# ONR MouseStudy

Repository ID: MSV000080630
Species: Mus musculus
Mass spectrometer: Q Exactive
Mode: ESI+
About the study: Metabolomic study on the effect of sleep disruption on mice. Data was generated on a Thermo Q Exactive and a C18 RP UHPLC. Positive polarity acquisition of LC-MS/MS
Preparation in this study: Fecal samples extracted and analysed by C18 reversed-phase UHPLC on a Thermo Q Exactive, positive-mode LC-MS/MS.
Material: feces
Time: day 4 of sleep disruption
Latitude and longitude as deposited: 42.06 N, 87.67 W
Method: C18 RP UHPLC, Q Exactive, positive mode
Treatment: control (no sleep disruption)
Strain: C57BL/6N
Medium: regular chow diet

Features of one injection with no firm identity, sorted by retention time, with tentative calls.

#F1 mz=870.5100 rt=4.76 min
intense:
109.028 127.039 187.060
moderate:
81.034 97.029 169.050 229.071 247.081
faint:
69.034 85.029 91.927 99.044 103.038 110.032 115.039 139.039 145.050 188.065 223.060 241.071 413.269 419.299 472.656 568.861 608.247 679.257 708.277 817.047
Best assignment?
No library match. No formula scored well. Small ions: 97.029 C5H5O2+, 85.029 C4H5O2+, 81.034 C5H5O+.

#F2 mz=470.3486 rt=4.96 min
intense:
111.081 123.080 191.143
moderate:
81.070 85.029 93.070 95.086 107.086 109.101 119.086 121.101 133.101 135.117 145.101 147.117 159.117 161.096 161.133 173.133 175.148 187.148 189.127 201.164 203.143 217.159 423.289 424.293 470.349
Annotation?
Ion formula probably C26H48NO6+. Class: Fatty Acyls. This scan alone may not settle the call. Confidence 0.88.

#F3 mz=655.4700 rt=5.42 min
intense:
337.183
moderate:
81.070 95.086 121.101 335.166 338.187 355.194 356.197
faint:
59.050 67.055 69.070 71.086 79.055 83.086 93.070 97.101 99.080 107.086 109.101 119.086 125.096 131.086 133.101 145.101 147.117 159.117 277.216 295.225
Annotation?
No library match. No formula scored well. Small ions: 121.101 C9H13+, 95.086 C7H11+, 81.070 C6H9+.

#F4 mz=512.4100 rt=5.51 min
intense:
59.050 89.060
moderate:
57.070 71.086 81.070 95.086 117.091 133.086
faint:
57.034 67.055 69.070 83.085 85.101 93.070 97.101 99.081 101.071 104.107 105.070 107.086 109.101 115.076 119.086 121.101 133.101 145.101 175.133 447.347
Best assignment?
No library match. No formula scored well. Small ions: 89.060 C4H9O2+, 71.086 C5H11+, 59.050 C3H7O+. Possible markers: 89.060 (polyethylene glycol unit).

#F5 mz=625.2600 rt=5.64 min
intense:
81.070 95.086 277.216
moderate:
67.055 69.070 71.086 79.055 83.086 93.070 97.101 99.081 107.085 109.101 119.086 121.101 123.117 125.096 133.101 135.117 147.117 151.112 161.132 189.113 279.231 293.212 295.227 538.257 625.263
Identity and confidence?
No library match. Tentative formulas, best first: C27H46O14P+ 0.10; C34H41O11+ 0.09. Small ions: 95.086 C7H11+, 81.070 C6H9+, 67.055 C5H7+.

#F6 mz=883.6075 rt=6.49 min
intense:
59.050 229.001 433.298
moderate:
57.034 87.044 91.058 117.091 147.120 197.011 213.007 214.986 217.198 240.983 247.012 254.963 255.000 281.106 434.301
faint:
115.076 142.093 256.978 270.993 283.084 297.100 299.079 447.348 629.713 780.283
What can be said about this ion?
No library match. No formula scored well. Small ions: 87.044 C4H7O2+, 59.050 C3H7O+, 57.034 C3H5O+.

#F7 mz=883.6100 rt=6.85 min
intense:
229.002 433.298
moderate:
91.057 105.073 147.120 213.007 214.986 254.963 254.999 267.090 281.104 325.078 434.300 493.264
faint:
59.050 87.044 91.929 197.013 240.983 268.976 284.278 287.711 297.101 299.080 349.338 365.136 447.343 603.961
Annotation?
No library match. No formula scored well. Small ions: 87.044 C4H7O2+, 59.050 C3H7O+.

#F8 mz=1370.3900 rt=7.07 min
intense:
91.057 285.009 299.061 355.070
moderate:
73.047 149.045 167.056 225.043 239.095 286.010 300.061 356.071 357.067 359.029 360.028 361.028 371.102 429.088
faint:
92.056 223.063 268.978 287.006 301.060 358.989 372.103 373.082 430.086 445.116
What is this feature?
Reads as siloxane background ion. Confidence 0.95.

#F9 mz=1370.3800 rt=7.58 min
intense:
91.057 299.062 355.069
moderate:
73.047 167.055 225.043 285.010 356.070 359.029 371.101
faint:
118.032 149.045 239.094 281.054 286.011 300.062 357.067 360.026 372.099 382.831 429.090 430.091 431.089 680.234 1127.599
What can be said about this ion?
Reads as siloxane background ion. Confidence 0.95.
